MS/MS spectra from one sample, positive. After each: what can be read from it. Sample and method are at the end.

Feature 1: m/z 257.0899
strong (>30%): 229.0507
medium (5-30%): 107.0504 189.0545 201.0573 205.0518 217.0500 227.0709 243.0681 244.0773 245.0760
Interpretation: The ion is C12H14N2NaO3+. This ion alone may not settle the call. Some main peaks are unassigned, so the spectrum may be mixed. It comes off at 3.2 min.

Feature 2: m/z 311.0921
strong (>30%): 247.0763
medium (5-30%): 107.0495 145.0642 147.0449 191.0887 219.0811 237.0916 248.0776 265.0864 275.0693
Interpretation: C18H15O5+; most likely C18H14O5 as [M+H]+. No structure assigned. It comes off at 3.5 min.
Peak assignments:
  107.0495 = C7H7O+
  147.0449 = C9H7O2+ loss of C9H8O3
  219.0811 = C16H11O+ loss of C2H4O4
  237.0916 = C16H13O2+ loss of C2H2O3
  247.0763 = C17H11O2+ loss of CH2O2 + H2O
  265.0864 = C17H13O3+ loss of CH2O2

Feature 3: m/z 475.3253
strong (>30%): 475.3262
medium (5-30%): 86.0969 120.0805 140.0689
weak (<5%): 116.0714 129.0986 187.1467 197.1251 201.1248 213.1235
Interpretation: Tentative composition C24H44N4NaO4+. This ion alone may not settle the call. It comes off at 3.3 min.
Peak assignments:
  86.0969 = C5H12N+
  116.0714 = C5H10NO2+
  120.0805 = C8H10N+
  140.0689 = C5H11NNaO2+
  197.1251 = C5H17N4O4+
  213.1235 = C10H17N2O3+
  475.3262 = C24H44N4NaO4+ (precursor)

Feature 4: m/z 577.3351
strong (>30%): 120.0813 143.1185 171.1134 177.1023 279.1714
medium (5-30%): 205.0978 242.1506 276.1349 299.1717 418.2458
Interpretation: C28H45N6O7+; most likely C28H44N6O7 as [M+H]+. No structure assigned. It comes off at 3.6 min.
Peak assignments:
  120.0813 = C8H10N+
  143.1185 = C7H15N2O+
  171.1134 = C8H15N2O2+
  177.1023 = C10H13N2O+
  205.0978 = C11H13N2O2+
  242.1506 = C11H20N3O3+
  276.1349 = C14H18N3O3+
  279.1714 = C15H23N2O3+
  299.1717 = C13H23N4O4+
  418.2458 = C21H32N5O4+ loss of C7H13NO3

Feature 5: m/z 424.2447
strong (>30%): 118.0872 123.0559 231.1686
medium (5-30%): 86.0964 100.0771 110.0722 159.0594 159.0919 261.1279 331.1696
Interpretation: By mass alone: 159.0919 C10H11N2+, 123.0559 C6H7N2O+, 118.0872 C5H12NO2+, 86.0964 C5H12N+. No confident formula. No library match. It comes off at 3.2 min.

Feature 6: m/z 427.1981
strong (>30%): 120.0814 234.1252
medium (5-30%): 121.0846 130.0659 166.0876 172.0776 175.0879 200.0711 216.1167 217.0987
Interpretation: [M+H]+ of C22H26N4O5; probably Asn-Phe-Phe, NC(=O)CC(N)C(=O)NC(Cc1ccccc1)C(=O)NC(Cc1ccccc1)C(=O)O or a near isomer. Likely class: Polypeptides. It comes off at 3.4 min.
Peak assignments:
  120.0814 = C8H10N+
  130.0659 = C9H8N+
  166.0876 = C9H12NO2+
  175.0879 = C10H11N2O+
  200.0711 = C12H10NO2+
  217.0987 = C12H13N2O2+
  234.1252 = C12H16N3O2+ loss of C10H11NO3
Chance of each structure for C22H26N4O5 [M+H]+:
  75% Asn-Phe-Phe, NC(=O)CC(N)C(=O)NC(Cc1ccccc1)C(=O)NC(Cc1ccccc1)C(=O)O
  25% not listed

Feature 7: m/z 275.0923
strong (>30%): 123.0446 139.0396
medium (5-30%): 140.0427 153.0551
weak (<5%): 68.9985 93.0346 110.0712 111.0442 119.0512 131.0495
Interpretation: C15H15O5+; most likely C15H14O5 as [M+H]+. No structure assigned. It comes off at 3.4 min.
Peak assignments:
  93.0346 = C6H5O+ loss of C9H10O4
  111.0442 = C6H7O2+ loss of C9H8O3
  123.0446 = C7H7O2+ loss of C8H8O3
  131.0495 = C9H7O+ loss of C6H8O4
  139.0396 = C7H7O3+ loss of C8H8O2
  153.0551 = C8H9O3+ loss of C7H6O2
Chance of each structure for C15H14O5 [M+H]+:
  13% Luteoliflavan, Oc1cc(O)c2c(c1)OC(c1ccc(O)c(O)c1)CC2
  3% Afzelechin, Oc1ccc(C2Oc3cc(O)cc(O)c3CC2O)cc1
  84% not listed

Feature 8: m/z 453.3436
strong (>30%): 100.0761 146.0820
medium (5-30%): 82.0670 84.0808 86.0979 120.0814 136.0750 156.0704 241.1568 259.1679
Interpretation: C24H45N4O4+; most likely C24H44N4O4 as [M+H]+. No structure assigned. A better scan would help confirm this. It comes off at 3.3 min.
Peak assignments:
  84.0808 = C5H10N+
  100.0761 = C5H10NO+
  120.0814 = C8H10N+
  146.0820 = C6H12NO3+
  241.1568 = C12H21N2O3+
Chance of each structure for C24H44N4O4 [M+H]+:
  32% O=C1CCCCCNC(=O)CCCCCNC(=O)CCCCCNC(=O)CCCCCN1
  68% not listed

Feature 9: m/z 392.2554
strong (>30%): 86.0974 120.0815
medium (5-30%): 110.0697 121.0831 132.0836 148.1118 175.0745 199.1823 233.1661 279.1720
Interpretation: C21H34N3O4+; most likely C21H33N3O4 as [M+H]+. No structure assigned. A better scan would help confirm this. It comes off at 3.6 min.
Peak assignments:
  86.0974 = C5H12N+
  120.0815 = C8H10N+
  148.1118 = C10H14N+
  233.1661 = C14H21N2O+ loss of C7H13NO3
  279.1720 = C15H23N2O3+ loss of C6H11NO
Chance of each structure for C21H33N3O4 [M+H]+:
  11% Leu-Phe-Leu, CC(C)CC(N)C(=O)NC(Cc1ccccc1)C(=O)NC(CC(C)C)C(=O)O
  8% Leu-Leu-Phe, CC(C)CC(N)C(=O)NC(CC(C)C)C(=O)NC(Cc1ccccc1)C(=O)O
  4% Ile-Phe-Leu, CCC(C)C(N)C(=O)NC(Cc1ccccc1)C(=O)NC(CC(C)C)C(=O)O
  4% Ile-Phe-Ile, CCC(C)C(N)C(=O)NC(Cc1ccccc1)C(=O)NC(C(=O)O)C(C)CC
  4% Leu-Phe-Ile, CCC(C)C(NC(=O)C(Cc1ccccc1)NC(=O)C(N)CC(C)C)C(=O)O
  69% not listed

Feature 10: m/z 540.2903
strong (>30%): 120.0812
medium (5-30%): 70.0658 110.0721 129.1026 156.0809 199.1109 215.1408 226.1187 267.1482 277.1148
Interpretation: By mass alone: 156.0809 C11H10N+, 120.0812 C8H10N+, 70.0658 C4H8N+. No confident formula. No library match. It comes off at 3.4 min.

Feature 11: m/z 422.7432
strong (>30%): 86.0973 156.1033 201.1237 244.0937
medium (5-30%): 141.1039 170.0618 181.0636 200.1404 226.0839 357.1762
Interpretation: By mass alone: 86.0973 C5H12N+. No confident formula. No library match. It comes off at 3.3 min.

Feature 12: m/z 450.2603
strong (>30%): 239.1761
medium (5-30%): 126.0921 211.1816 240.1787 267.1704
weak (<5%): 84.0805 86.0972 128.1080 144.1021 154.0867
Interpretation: Tentative composition C23H36N3O6+. It comes off at 3.2 min.
Peak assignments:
  86.0972 = C5H12N+
  126.0921 = C7H12NO+
  144.1021 = C7H14NO2+
  211.1816 = C12H23N2O+
  239.1761 = C13H23N2O2+
  267.1704 = C14H23N2O3+ loss of C9H13NO3

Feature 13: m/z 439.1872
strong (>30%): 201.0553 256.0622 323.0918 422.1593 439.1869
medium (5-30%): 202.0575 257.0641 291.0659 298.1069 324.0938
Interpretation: C24H27N2O6+; most likely C24H26N2O6 as [M+H]+. No structure assigned. It comes off at 3.3 min.
Peak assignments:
  201.0553 = C12H9O3+
  256.0622 = C14H10NO4+ loss of C10H17NO2
  291.0659 = C18H11O4+ loss of C6H16N2O2
  323.0918 = C19H15O5+ loss of C5H12N2O
  439.1869 = C24H27N2O6+ (precursor)

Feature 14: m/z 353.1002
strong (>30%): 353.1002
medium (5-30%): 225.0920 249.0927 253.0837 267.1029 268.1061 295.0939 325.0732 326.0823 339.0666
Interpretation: Tentative composition C18H18NaO6+. It comes off at 3.7 min.

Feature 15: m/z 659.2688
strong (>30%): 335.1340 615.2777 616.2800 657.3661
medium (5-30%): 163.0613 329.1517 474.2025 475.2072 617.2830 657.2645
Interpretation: The ion is C33H40N4NaO9+. This ion alone may not settle the call. It comes off at 3.5 min.

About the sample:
Sample origin: Mus musculus
MS platform: maXis
Method: C18 reverse phase, positive ESI, Bruker maXis Impact
Health: healthy
Sex: female
Time: day 10
Extract: 50% methanol
Treatment: Salmonella infection
Material: feces
Title: SEED - Mouse Fecal Samples
Tags: mouse, fecal, CMI, SEED
